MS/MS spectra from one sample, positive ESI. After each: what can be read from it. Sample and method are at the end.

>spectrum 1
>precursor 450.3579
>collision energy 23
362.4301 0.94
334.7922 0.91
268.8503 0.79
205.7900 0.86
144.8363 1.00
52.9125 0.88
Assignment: Best ion formula, uncertain: C27H48NO4+. A better scan would help confirm this. Some main peaks are unassigned, so the spectrum may be mixed. tR 6.0 min.

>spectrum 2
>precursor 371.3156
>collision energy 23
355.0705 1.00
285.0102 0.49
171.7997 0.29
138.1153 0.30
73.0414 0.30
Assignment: Best ion formula, uncertain: C22H43O4+. A better scan would help confirm this. Some main peaks are unassigned, so the spectrum may be mixed. tR 5.9 min.

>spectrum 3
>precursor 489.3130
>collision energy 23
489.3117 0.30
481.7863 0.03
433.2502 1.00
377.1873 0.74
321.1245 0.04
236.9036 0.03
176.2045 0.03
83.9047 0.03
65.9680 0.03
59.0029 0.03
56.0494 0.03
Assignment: Ion C29H46O4P+, likely [M+H]+ of C29H45O4P; structure open. Estimated probability 0.89. tR 6.0 min.
Chance of each structure for C29H45O4P [M+H]+: bis(2,4-ditert-butylphenyl) methyl phosphate, COP(=O)(Oc1ccc(C(C)(C)C)cc1C(C)(C)C)Oc1ccc(C(C)(C)C)cc1C(C)(C)C: 0.28; other: 0.72
Peak formulas, by exact mass: m/z 321.1245 C17H22O4P+; m/z 377.1873 C21H30O4P+; m/z 433.2502 C25H38O4P+; m/z 489.3117 precursor

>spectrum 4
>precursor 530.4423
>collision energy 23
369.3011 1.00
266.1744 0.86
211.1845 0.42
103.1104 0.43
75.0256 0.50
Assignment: Best ion formula, uncertain: C30H60NO6+. A better scan would help confirm this. tR 6.0 min.

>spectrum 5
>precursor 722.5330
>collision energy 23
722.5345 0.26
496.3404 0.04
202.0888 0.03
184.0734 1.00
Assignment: Tentatively the lipid PC 30:0;O (C38H76NO9P, [M+H]+). A better scan would help confirm this. Estimated probability 0.69. tR 5.9 min.
Peak formulas, by exact mass: m/z 184.0734 C5H15NO4P+; m/z 496.3404 C24H51NO7P+; m/z 722.5345 precursor

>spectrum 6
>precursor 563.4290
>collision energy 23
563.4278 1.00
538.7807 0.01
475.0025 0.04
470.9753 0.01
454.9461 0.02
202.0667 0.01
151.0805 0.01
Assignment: Best ion formula, uncertain: C32H60NaO6+. A better scan would help confirm this. tR 5.9 min.

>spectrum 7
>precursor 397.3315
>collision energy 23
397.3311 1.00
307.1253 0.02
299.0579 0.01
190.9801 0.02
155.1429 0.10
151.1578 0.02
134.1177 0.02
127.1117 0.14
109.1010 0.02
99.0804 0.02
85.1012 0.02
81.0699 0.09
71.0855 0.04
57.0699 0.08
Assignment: The ion is C24H45O4+. Estimated probability 0.99. tR 6.0 min.
Chance of each structure for C24H46O5 [M+H-H2O]+: [2-(hydroxymethyl)-2-(octanoyloxymethyl)butyl] decanoate, CCCCCCCCCC(=O)OCC(CC)(CO)COC(=O)CCCCCCC: 0.18; other: 0.82
Peak formulas, by exact mass: m/z 57.0699 C4H9+; m/z 71.0855 C5H11+; m/z 81.0699 C6H9+; m/z 85.1012 C6H13+; m/z 99.0804 C6H11O+; m/z 109.1010 C8H13+; m/z 127.1117 C8H15O+; m/z 155.1429 C10H19O+; m/z 397.3311 precursor

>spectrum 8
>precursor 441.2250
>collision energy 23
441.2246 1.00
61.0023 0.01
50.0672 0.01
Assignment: Best ion formula, uncertain: C24H34NaO6+. A better scan would help confirm this. tR 5.9 min.

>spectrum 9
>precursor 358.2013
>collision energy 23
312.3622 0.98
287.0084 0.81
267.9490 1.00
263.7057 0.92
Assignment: Best ion formula, uncertain: C21H28NO4+. tR 5.9 min.

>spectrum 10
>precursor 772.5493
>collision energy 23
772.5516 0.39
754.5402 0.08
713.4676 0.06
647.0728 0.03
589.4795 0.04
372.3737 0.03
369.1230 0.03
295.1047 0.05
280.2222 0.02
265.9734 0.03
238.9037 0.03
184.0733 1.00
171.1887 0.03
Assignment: Probably PC 34:3;O, C42H78NO9P, as [M+H]+. Estimated probability 0.83. tR 5.9 min.
Peak formulas, by exact mass: m/z 184.0733 C5H15NO4P+; m/z 772.5516 precursor

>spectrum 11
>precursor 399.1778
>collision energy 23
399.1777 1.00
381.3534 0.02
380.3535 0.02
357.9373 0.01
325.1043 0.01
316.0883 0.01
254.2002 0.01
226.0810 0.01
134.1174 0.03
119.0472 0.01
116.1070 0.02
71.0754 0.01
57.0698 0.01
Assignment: Unassigned. tR 5.9 min.

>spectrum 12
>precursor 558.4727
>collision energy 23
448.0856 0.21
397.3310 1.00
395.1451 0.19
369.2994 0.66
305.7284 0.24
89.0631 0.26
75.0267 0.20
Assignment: Ion C32H64NO6+, likely [M+NH4]+ of C32H60O6; structure open. Likely class: Glycerolipids. A better scan would help confirm this. Estimated probability 0.93. tR 5.9 min.
Peak formulas, by exact mass: m/z 369.2994 C22H41O4+; m/z 397.3310 C24H45O4+

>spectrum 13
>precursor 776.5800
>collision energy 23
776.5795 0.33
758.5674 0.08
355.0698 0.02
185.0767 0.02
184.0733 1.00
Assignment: Probably PC 34:1;O, C42H82NO9P, as [M+H]+. Estimated probability 0.73. tR 5.9 min.
Peak formulas, by exact mass: m/z 184.0733 C5H15NO4P+; m/z 758.5674 C42H81NO8P+; m/z 776.5795 precursor

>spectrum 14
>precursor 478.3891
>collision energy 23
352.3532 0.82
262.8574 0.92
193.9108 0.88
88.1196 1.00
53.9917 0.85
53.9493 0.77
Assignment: Best ion formula, uncertain: C29H52NO4+. Some main peaks are unassigned, so the spectrum may be mixed. tR 5.9 min.

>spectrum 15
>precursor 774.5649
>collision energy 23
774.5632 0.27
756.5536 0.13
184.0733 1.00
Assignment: Probably PC 34:2;O, C42H80NO9P, as [M+H]+. Estimated probability 0.82. tR 5.9 min.
Peak formulas, by exact mass: m/z 184.0733 C5H15NO4P+; m/z 756.5536 C42H79NO8P+; m/z 774.5632 precursor

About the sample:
Source: Homo sapiens
Mass spectrometer: Thermo Orbitrap Exploris 240
Treatment: mock infection
Strain: HFF-hTERT fibroblasts
Time: 48 hours post infection
Material: cultured fibroblast cells
Run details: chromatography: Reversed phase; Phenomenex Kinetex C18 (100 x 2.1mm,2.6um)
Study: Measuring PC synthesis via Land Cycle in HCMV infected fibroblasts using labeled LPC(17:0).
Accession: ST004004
